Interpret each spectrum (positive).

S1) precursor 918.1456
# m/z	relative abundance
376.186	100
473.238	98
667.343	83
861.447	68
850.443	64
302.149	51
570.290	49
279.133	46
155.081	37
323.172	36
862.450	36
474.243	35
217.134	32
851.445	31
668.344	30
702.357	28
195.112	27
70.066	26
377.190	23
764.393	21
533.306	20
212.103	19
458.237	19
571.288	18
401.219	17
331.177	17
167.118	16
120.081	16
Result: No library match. Formula: undetermined. Fragments with one fitting formula: 120.081 C8H10N+, 70.066 C4H8N+. Observed at 4.5 min.

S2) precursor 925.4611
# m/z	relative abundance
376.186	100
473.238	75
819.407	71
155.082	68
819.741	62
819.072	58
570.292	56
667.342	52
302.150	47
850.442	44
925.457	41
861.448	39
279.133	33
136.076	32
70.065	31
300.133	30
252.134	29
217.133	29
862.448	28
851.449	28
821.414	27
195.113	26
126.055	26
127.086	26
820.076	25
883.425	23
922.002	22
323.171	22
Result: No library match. Formula: undetermined. Mass differences fit CH2O2 + H2O to 861.448. Fragments with one fitting formula: 70.065 C4H8N+. Observed at 4.5 min.

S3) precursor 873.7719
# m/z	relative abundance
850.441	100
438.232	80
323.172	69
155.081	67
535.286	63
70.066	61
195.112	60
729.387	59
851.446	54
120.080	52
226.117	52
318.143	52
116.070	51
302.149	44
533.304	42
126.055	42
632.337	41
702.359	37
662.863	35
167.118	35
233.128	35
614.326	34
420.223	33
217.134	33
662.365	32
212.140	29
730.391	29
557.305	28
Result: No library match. Formula: undetermined. Fragments with one fitting formula: 116.070 C5H10NO2+, 70.066 C4H8N+. Observed at 4.6 min.

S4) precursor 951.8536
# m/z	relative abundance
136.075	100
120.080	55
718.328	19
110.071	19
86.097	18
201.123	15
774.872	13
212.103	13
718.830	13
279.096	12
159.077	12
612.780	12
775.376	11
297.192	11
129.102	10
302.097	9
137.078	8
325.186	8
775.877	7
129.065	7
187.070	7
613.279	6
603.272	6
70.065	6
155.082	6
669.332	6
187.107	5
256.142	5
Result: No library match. Formula: undetermined. Fragments with one fitting formula: 86.097 C5H12N+, 70.065 C4H8N+. Observed at 4.7 min.

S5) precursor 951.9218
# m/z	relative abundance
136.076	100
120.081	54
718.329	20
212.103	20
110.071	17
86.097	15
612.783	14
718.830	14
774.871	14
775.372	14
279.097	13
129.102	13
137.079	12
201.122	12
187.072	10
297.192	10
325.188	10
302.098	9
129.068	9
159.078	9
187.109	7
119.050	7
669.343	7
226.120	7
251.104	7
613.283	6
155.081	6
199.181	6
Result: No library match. Formula: undetermined. Fragments with one fitting formula: 120.081 C8H10N+, 86.097 C5H12N+. Observed at 4.8 min.

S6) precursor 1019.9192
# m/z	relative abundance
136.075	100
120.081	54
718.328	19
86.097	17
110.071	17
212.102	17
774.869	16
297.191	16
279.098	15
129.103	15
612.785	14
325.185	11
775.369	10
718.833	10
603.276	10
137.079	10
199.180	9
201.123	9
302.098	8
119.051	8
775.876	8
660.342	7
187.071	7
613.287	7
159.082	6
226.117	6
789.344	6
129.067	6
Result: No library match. Formula: undetermined. Fragments with one fitting formula: 120.081 C8H10N+, 86.097 C5H12N+. Observed at 4.8 min.

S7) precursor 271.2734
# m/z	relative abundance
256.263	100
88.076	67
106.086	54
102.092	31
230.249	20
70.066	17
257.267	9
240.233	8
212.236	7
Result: Composition C16H35N2O+; not identified further. A better scan would help confirm this. Observed at 5.3 min.

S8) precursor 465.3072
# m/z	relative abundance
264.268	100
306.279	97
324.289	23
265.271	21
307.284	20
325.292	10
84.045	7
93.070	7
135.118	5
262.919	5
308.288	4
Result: Likely the lipid PE-Cer 20:1;O2 (C22H45N2O6P, [M+H]+). Observed at 6.0 min.
Annotated peaks: 84.045 = C4H6NO+; 93.070 = C7H9+; 135.118 = C10H15+; 264.268 = C18H34N+; 306.279 = C20H36NO+ (C2H10NO5P lost); 324.289 = C20H38NO2+ (C2H8NO4P lost)

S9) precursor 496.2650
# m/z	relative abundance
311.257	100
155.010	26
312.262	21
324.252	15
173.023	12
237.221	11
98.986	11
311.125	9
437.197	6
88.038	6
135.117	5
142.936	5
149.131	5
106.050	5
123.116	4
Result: A weak lead: LPS 16:1, C22H42NO9P, [M+H]+. Observed at 6.1 min.
Annotated peaks: 106.050 = C3H8NO3+; 123.116 = C9H15+; 135.117 = C10H15+; 155.010 = C3H8O5P+; 237.221 = C16H29O+; 311.125 = C12H24O7P+ (C10H19NO2 lost); 311.257 = C19H35O3+ (C3H8NO6P lost); 324.252 = C19H34NO3+ (C3H9O6P lost); 437.197 = C19H34O9P+ (C3H9N lost)

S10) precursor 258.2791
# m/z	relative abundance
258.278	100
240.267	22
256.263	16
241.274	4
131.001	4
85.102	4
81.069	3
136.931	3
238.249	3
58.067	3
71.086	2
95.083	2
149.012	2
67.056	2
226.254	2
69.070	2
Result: Ion C16H36NO+, likely [M+H]+ of C16H35NO; structure open. Observed at 6.2 min.

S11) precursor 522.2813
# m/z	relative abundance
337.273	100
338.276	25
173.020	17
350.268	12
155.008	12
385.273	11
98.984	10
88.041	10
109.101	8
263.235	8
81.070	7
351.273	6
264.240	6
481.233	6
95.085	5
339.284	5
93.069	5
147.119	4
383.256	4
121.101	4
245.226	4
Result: Likely the lipid LPS 18:2 (C24H44NO9P, [M+H]+). Observed at 6.3 min.
Annotated peaks: 81.070 = C6H9+; 88.041 = C3H6NO2+; 93.069 = C7H9+; 95.085 = C7H11+; 98.984 = H4O4P+; 109.101 = C8H13+; 121.101 = C9H13+; 245.226 = C18H29+; 263.235 = C18H31O+; 337.273 = C21H37O3+ (C3H8NO6P lost); 350.268 = C21H36NO3+ (C3H9O6P lost); 351.273 = C18H39O6+ (C6H6NO3P lost); 383.256 = C18H40O6P+ (C6H5NO3 lost); 385.273 = C18H42O6P+ (C6H3NO3 lost)

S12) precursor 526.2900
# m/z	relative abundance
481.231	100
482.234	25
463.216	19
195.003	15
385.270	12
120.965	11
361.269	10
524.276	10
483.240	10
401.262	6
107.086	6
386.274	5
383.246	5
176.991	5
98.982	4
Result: Tentative composition C27H45NO7P+. A better scan would help confirm this. Observed at 6.4 min.

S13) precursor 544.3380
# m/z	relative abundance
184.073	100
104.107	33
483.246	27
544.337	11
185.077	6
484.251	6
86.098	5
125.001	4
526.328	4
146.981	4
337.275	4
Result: Likely the lipid LPC 20:4 (C28H50NO7P, [M+H]+). Observed at 6.5 min.
Annotated peaks: 86.098 = C5H12N+; 104.107 = C5H14NO+; 125.001 = C2H6O4P+; 184.073 = C5H15NO4P+; 337.275 = C21H37O3+; 526.328 = C28H49NO6P+ (H2O lost); 544.337 = C28H51NO7P+ (precursor)

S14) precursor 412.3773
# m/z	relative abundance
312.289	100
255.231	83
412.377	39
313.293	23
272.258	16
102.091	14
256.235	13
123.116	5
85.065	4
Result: Ion C25H50NO3+, likely [M+H]+ of C25H49NO3; structure open. Observed at 6.6 min.
Possible structures for C25H49NO3 [M+H]+ (probability): CCCCCCCCCCCCCC(=O)OCCN1C(C)(C)CC(O)CC1(C)C (in silico), p=0.18; none of these, p=0.82
Annotated peaks: 85.065 = C5H9O+; 102.091 = C5H12NO+; 123.116 = C9H15+; 255.231 = C16H31O2+ (C9H19NO lost); 272.258 = C16H34NO2+ (C9H16O lost); 312.289 = C19H38NO2+ (C6H12O lost); 412.377 = C25H50NO3+ (precursor)

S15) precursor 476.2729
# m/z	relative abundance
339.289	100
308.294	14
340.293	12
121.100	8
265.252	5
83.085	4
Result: Tentative composition C21H44NNaO7P+. Likely class: Glycerophospholipids. Observed at 6.6 min.
Annotated peaks: 83.085 = C6H11+; 339.289 = C19H40NaO3+ (C2H4NO4P lost)

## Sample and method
Species: Homo sapiens
MS platform: maXis
Preparation in this study: Saliva extracted with standard methanol extraction; C18 reversed-phase UHPLC, Bruker maXis Impact, positive mode LC-MS/MS, 12 min gradient.
Study design: Saliva from ten healthy volunteers was collected at nine time points over a day, with some time points taken before and after tooth brushing. The study profiles saliva metabolite variation over time and with brushing.
Extract: methanol
Material: saliva
Time: time point 4
Data set: SEED - Saliva Metabolomics
Accession: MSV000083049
